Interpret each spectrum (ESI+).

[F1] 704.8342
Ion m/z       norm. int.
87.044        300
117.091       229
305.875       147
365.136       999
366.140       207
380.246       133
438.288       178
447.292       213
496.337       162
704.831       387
Low-mass fragments fit 117.091 C6H13O2+, 87.044 C4H7O2+. RT = 10.5 min

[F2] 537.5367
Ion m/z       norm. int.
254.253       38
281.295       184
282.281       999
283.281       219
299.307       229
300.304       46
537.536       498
Tentative composition C34H69N2O2+. This scan alone may not settle the call. RT = 10.4 min

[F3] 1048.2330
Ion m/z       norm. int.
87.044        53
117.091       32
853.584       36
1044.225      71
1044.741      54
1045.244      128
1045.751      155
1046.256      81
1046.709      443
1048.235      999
Low-mass fragments fit 117.091 C6H13O2+, 87.044 C4H7O2+. RT = 10.5 min

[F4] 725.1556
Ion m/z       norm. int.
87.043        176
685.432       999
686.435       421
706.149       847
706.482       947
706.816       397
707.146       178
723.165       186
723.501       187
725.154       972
Mass differences fit H2O to 707.146. Low-mass fragments fit 87.043 C4H7O2+. RT = 10.6 min

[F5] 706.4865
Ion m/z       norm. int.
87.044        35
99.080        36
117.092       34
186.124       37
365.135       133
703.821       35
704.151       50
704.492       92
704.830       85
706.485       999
Low-mass fragments fit 99.080 C6H11O+, 87.044 C4H7O2+. RT = 10.5 min

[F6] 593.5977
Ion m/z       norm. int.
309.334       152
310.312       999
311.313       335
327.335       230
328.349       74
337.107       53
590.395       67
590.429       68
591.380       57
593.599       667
Tentative composition C38H77N2O2+. RT = 10.9 min

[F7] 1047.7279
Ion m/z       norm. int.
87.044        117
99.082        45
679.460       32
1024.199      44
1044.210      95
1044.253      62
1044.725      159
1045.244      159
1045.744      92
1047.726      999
Low-mass fragments fit 87.044 C4H7O2+. RT = 10.5 min

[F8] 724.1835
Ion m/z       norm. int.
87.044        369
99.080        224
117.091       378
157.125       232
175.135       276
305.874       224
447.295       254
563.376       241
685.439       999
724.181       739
Low-mass fragments fit 117.091 C6H13O2+, 99.080 C6H11O+, 87.044 C4H7O2+. RT = 10.8 min

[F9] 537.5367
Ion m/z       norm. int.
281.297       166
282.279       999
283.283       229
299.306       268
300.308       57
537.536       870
Tentatively N-[2-(hexadecanoylamino)ethyl]hexadecanamide, CCCCCCCCCCCCCCCC(=O)NCCNC(=O)CCCCCCCCCCCCCCC or a related isomer (C34H68N2O2, [M+H]+). Likely class: Fatty Acyls. RT = 10.5 min.
Candidates for C34H68N2O2 [M+H]+, with the chance of each: N-[2-(hexadecanoylamino)ethyl]hexadecanamide, CCCCCCCCCCCCCCCC(=O)NCCNC(=O)CCCCCCCCCCCCCCC 0.68 | none of these 0.32
Assigned peaks: 537.536 C34H69N2O2+ (precursor) | 299.306 C18H39N2O+ | 282.279 C18H36NO+

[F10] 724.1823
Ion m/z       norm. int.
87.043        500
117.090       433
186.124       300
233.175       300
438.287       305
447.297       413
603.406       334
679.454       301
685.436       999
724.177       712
Low-mass fragments fit 87.043 C4H7O2+. RT = 10.8 min

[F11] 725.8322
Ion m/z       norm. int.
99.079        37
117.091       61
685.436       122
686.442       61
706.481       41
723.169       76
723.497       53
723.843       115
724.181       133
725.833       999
Low-mass fragments fit 117.091 C6H13O2+. RT = 10.8 min

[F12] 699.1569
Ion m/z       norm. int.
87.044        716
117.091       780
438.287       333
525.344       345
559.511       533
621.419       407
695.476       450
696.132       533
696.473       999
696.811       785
Low-mass fragments fit 117.091 C6H13O2+, 87.044 C4H7O2+. RT = 10.5 min

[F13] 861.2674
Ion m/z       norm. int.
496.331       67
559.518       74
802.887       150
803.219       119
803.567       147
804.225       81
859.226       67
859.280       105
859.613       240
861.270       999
No annotation. RT = 10.4 min

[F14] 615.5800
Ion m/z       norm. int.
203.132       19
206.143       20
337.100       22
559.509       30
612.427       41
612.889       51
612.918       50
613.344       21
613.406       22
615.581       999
Tentative composition C38H76N2NaO2+. Another ion of the same compound would help confirm this. RT = 10.8 min

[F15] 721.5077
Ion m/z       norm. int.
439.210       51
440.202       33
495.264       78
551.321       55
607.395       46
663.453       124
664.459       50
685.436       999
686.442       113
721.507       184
Tentative composition C44H70N2O4P+. Another ion of the same compound would help confirm this. Some main peaks are unassigned, so the spectrum may be mixed. RT = 10.3 min

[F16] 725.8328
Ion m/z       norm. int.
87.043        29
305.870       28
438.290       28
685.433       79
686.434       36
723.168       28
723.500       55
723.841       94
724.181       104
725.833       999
No confident match or formula. RT = 10.8 min

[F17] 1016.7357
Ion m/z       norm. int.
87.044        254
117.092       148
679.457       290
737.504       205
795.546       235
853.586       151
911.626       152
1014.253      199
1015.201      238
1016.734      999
Low-mass fragments fit 87.044 C4H7O2+. RT = 10.3 min

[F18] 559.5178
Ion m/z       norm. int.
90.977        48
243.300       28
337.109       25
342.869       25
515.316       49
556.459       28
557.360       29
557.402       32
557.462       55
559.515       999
Ion formula C34H68N2NaO2+; adduct and structure open. Another ion of the same compound would help confirm this. RT = 10.4 min

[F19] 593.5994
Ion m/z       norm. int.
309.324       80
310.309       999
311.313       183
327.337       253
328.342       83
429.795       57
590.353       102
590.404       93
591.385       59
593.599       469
Tentatively CCCCCCCCCCCCCCCCCC(=O)NCCNC(=O)CCCCCCCCCCCCCCCCC or a related isomer (C38H76N2O2, [M+H]+). This scan alone may not settle the call. RT = 10.9 min.
Candidates for C38H76N2O2 [M+H]+, with the chance of each: CCCCCCCCCCCCCCCCCC(=O)NCCNC(=O)CCCCCCCCCCCCCCCCC 0.62 | CC(C)CCCCCCCCCCCCCCC(=O)NCCNC(=O)CCCCCCCCCCCCCCC(C)C 0.07 | none of these 0.31
Assigned peaks: 593.599 C38H77N2O2+ (precursor) | 327.337 C20H43N2O+ | 310.309 C20H40NO+

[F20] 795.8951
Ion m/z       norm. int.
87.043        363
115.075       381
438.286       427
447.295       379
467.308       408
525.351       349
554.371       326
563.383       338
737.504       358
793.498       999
Low-mass fragments fit 115.075 C6H11O2+. RT = 10.4 min

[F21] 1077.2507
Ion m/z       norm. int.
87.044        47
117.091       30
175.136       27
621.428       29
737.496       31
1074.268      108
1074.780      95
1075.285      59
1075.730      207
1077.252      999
Low-mass fragments fit 117.091 C6H13O2+, 87.044 C4H7O2+. RT = 10.8 min

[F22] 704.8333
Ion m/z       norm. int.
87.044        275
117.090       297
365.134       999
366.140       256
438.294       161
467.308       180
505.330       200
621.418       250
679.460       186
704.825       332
Low-mass fragments fit 117.090 C6H13O2+, 87.044 C4H7O2+. RT = 10.5 min

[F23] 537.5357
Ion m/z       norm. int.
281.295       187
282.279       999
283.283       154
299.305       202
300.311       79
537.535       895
Tentatively N-[2-(hexadecanoylamino)ethyl]hexadecanamide, CCCCCCCCCCCCCCCC(=O)NCCNC(=O)CCCCCCCCCCCCCCC or a related isomer (C34H68N2O2, [M+H]+). Likely class: Fatty Acyls. RT = 10.5 min.
Candidates for C34H68N2O2 [M+H]+, with the chance of each: N-[2-(hexadecanoylamino)ethyl]hexadecanamide, CCCCCCCCCCCCCCCC(=O)NCCNC(=O)CCCCCCCCCCCCCCC 0.68 | none of these 0.32
Assigned peaks: 537.535 C34H69N2O2+ (precursor) | 299.305 C18H39N2O+ | 282.279 C18H36NO+ | 281.295 C18H37N2+

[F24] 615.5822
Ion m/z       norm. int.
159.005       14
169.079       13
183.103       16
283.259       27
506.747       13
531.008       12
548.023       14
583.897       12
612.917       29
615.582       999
Tentative composition C38H76N2NaO2+. Another ion of the same compound would help confirm this. RT = 10.8 min

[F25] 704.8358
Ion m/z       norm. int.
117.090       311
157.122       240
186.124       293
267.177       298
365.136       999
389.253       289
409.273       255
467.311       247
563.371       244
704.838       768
Low-mass fragments fit 157.122 C9H17O2+, 117.090 C6H13O2+. RT = 10.5 min

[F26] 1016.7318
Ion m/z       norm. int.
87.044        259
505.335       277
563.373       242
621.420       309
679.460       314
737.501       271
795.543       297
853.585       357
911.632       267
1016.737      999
Low-mass fragments fit 87.044 C4H7O2+. RT = 10.3 min

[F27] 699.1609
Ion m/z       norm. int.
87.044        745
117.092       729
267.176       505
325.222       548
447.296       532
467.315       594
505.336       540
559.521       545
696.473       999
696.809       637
Low-mass fragments fit 87.044 C4H7O2+. RT = 10.5 min

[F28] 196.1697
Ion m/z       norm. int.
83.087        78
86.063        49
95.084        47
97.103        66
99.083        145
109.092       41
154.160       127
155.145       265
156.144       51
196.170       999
Ion formula C12H22NO+; adduct and structure open. This scan alone may not settle the call. RT = 11.0 min

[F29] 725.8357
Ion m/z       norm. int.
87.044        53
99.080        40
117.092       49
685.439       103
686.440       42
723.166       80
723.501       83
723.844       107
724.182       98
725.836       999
Low-mass fragments fit 87.044 C4H7O2+. RT = 10.8 min

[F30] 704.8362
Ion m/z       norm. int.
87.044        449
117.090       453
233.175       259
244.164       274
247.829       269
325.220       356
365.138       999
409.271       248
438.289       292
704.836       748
Low-mass fragments fit 87.044 C4H7O2+. RT = 10.5 min

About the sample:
Species: Homo sapiens
Mass spectrometer: maXis
Preparation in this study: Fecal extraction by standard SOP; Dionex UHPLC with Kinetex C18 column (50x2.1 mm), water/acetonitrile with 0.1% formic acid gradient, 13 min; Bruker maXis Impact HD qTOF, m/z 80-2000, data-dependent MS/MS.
Sample metadata: material: feces
Dataset: Danone fermentation study
Tags: fecal, fermentation, fermented foods
